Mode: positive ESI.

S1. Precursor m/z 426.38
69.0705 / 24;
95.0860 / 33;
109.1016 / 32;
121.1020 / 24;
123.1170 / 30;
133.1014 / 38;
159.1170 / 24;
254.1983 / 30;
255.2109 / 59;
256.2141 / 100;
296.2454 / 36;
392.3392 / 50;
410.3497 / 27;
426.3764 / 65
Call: Low-mass fragments fit 159.1170 C12H15+, 123.1170 C9H15+, 109.1016 C8H13+, 95.0860 C7H11+, 69.0705 C5H9+. Eluted at 9.7 min.

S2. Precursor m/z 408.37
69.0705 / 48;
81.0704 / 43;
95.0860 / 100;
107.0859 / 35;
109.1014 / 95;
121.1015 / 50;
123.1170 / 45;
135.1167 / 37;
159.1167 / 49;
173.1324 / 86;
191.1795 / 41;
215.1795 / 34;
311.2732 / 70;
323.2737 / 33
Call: Best ion formula, uncertain: C30H47+. The selected precursor is its M+1 isotope peak. Eluted at 9.7 min.

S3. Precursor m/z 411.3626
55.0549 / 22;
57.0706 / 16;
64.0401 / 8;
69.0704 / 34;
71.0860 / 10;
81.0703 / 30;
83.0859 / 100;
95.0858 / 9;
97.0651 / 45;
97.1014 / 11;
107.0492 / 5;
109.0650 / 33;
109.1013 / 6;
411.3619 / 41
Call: Low-mass fragments fit 109.1013 C8H13+, 109.0650 C7H9O+, 97.1014 C7H13+, 97.0651 C6H9O+, 95.0858 C7H11+, 83.0859 C6H11+, 81.0703 C6H9+, 71.0860 C5H11+, 69.0704 C5H9+, 57.0706 C4H9+, 55.0549 C4H7+. Eluted at 9.7 min.

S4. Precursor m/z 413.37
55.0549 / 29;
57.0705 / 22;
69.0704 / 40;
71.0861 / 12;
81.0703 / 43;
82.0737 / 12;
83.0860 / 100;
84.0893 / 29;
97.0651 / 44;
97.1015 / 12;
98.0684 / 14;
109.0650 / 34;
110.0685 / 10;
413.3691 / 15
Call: Low-mass fragments fit 109.0650 C7H9O+, 97.1015 C7H13+, 97.0651 C6H9O+, 83.0860 C6H11+, 81.0703 C6H9+, 71.0861 C5H11+, 69.0704 C5H9+, 57.0705 C4H9+, 55.0549 C4H7+. Eluted at 9.7 min.

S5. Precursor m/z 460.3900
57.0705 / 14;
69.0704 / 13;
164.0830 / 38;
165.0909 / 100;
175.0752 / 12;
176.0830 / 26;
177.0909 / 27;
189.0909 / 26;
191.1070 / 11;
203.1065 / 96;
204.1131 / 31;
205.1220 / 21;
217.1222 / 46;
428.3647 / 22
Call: Low-mass fragments fit 69.0704 C5H9+, 57.0705 C4H9+. Eluted at 9.8 min.

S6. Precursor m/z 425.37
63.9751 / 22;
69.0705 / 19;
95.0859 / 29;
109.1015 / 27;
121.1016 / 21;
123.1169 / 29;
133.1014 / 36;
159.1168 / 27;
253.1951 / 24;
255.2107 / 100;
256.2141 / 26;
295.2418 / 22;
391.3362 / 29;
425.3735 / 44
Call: Low-mass fragments fit 159.1168 C12H15+, 123.1169 C9H15+, 109.1015 C8H13+, 95.0859 C7H11+, 69.0705 C5H9+. Eluted at 9.8 min.

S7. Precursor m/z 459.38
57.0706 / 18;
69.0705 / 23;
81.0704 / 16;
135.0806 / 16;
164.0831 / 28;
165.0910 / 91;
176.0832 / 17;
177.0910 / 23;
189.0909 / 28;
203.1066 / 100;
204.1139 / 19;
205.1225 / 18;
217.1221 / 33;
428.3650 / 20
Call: Low-mass fragments fit 135.0806 C9H11O+, 81.0704 C6H9+, 69.0705 C5H9+, 57.0706 C4H9+. Eluted at 9.8 min.

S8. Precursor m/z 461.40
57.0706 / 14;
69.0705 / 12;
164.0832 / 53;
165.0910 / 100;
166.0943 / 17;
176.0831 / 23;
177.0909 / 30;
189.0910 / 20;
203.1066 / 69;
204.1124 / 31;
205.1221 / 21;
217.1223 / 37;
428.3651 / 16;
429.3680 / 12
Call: Low-mass fragments fit 69.0705 C5H9+, 57.0706 C4H9+. Eluted at 9.8 min.

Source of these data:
Species: Euphorbiaceae
Instrument: Q-Exactive Plus
Preparation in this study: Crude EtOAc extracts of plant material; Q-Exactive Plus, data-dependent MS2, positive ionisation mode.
Sample metadata: method: Q-Exactive Plus, ddMS2, positive mode; setting: New Caledonia; extract: ethyl acetate; material: plant crude extract
Dataset: New Caledonian Euphorbiaceae part1
Repository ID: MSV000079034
